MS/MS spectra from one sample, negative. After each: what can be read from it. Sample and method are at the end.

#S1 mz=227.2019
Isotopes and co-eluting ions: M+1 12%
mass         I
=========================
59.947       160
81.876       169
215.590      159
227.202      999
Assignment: The ion is C14H27O2-. A better scan would help confirm this. RT = 18.9 min Collision energy 77.

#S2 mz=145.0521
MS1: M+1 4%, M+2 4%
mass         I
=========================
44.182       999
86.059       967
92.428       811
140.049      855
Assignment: The ion is C7H5N4-. A better scan would help confirm this. Some main peaks are unassigned, so the spectrum may be mixed. RT = 18.9 min Collision energy 77.

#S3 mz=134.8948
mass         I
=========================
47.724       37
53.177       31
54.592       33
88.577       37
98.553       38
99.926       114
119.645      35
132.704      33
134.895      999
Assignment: Likely inorganic or metal-containing ion. A better scan would help confirm this. Confidence 0.78. RT = 18.9 min Collision energy 77.

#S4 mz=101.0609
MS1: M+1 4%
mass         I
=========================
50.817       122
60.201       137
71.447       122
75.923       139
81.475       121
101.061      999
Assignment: The ion is C5H9O2-. A better scan would help confirm this. RT = 18.9 min Collision energy 77.

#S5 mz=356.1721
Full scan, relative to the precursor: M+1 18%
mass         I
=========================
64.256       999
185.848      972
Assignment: Ion formula probably C17H26NO7-. A better scan would help confirm this. Some main peaks are unassigned, so the spectrum may be mixed. RT = 18.9 min Collision energy 77.

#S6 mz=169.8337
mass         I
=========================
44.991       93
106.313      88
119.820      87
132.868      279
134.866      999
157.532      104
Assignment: Likely inorganic or metal-containing ion. A better scan would help confirm this. Confidence 0.78. RT = 18.9 min Collision energy 77.

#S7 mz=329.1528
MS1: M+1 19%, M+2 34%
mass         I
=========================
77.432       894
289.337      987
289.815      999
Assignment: Ion formula probably C17H26ClO4-. A better scan would help confirm this. Some main peaks are unassigned, so the spectrum may be mixed. RT = 18.9 min Collision energy 77.

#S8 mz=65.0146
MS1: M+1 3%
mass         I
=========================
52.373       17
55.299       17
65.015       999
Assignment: The ion is C3HN2-. A better scan would help confirm this. RT = 18.9 min Collision energy 77.

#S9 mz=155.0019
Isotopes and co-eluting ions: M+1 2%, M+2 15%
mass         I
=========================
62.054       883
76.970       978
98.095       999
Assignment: Ion formula probably C3H7O5S-. A better scan would help confirm this. RT = 18.9 min Collision energy 77.

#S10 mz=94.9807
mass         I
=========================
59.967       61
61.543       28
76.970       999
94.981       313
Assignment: Ion CH3O3S-, likely [M-H]- of CH4O3S; structure open. A better scan would help confirm this. Confidence 0.78. RT = 18.9 min Collision energy 77.
Structure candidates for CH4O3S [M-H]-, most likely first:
- Methanesulfonic acid, CS(=O)(=O)O, p=0.29
- C=S(=O)(O)O, p=0.05
- hydroxymethanesulfinic acid, O=S(O)CO, p=0.03
- not listed, p=0.63
Assigned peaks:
- 76.970 = CHO2S- (H2O lost)
- 94.981 = CH3O3S- (precursor)

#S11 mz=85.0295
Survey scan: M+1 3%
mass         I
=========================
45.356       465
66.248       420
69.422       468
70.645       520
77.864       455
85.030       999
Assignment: Ion formula probably C4H5O2-. A better scan would help confirm this. Some main peaks are unassigned, so the spectrum may be mixed. RT = 18.9 min Collision energy 77.

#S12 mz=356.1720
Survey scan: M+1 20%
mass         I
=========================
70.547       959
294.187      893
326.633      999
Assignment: Ion formula probably C17H26NO7-. A better scan would help confirm this. Some main peaks are unassigned, so the spectrum may be mixed. RT = 18.8 min Collision energy 77.

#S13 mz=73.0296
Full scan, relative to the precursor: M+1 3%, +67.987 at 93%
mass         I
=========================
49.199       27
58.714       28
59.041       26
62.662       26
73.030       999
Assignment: The ion is C3H5O2-. A better scan would help confirm this. RT = 18.9 min Collision energy 77.

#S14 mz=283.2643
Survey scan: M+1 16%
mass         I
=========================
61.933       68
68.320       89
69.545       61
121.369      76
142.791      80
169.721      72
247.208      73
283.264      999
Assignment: The ion is C18H35O2-. A better scan would help confirm this. RT = 18.9 min Collision energy 77.

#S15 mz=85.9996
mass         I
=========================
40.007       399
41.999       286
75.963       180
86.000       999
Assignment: The ion is CN3O2-. RT = 18.8 min Collision energy 77.

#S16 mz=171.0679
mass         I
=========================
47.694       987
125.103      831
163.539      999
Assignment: Ion formula probably C9H7N4-. A better scan would help confirm this. The spectrum may be mixed. RT = 18.9 min Collision energy 77.

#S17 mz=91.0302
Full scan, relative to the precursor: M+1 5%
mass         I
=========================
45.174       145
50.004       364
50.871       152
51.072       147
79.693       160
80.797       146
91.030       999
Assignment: The ion is C5H3N2-. A better scan would help confirm this. RT = 18.9 min Collision energy 77.

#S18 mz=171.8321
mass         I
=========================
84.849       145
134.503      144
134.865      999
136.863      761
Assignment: Likely inorganic or metal-containing ion. A better scan would help confirm this. Confidence 0.78. The spectrum may be mixed. RT = 18.9 min Collision energy 77.

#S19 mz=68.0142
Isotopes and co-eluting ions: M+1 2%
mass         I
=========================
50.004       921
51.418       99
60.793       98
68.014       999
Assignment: Ion C3H2NO-, likely [M-H]- of C3H3NO; structure open. A better scan would help confirm this. Confidence 0.85. RT = 18.9 min Collision energy 77.
Assigned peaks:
- 50.004 = C3N- (H2O lost)
- 68.014 = C3H2NO- (precursor)

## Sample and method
Source: Escherichia coli
Instrument: Thermo Orbitrap Exploris 240
Treatment: untreated growth control
Material: bacterial cell pellet
Strain: clinical isolate
Time: 0 h
Title: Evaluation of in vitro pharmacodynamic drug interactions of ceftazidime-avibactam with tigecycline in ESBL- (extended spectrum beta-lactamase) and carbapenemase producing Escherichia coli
